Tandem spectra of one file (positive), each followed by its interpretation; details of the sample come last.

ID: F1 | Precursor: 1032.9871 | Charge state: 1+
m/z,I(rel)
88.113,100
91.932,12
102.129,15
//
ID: Tentative composition C66H130NO6+. (p = 0.61). Retention 17.9 min.

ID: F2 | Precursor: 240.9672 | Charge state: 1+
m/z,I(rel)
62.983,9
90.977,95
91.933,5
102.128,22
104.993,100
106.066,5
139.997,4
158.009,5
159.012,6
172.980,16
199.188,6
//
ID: Reads as salt cluster ion (C4H5O6Na4+). (p = 0.97). Retention 18.0 min.

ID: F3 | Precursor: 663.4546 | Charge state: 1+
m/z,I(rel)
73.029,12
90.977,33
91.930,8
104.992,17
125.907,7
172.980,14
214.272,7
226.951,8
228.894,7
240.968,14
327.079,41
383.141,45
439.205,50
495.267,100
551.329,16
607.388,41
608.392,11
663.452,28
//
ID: [M+H]+ of C42H63O4P; probably Tris(2,4-di-tert-butylphenyl)phosphate, CC(C)(C)c1ccc(OP(=O)(Oc2ccc(C(C)(C)C)cc2C(C)(C)C)Oc2ccc(C(C)(C)C)cc2C(C)(C)C)c(C(C)(C)C)c1 or a near isomer. Class: Organic phosphoric acids and derivatives. (p = 0.79). Retention 18.8 min.
Peaks: 327.079 C18H16O4P+ | 383.141 C22H24O4P+ | 439.205 C26H32O4P+ | 495.267 C30H40O4P+ | 551.329 C34H48O4P+ | 663.452 C42H64O4P+ (precursor)
Possible structures for C42H63O4P [M+H]+ (probability): Tris(2,4-di-tert-butylphenyl)phosphate, CC(C)(C)c1ccc(OP(=O)(Oc2ccc(C(C)(C)C)cc2C(C)(C)C)Oc2ccc(C(C)(C)C)cc2C(C)(C)C)c(C(C)(C)C)c1, p=0.50 | not listed, p=0.50

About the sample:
Organism or sample type: Homo sapiens
Mass spectrometer: Q-Exactive
Preparation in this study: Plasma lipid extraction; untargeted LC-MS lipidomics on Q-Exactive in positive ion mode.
Method: positive mode LC-MS, Q-Exactive
Material: plasma
Clinical group: normal control
Title: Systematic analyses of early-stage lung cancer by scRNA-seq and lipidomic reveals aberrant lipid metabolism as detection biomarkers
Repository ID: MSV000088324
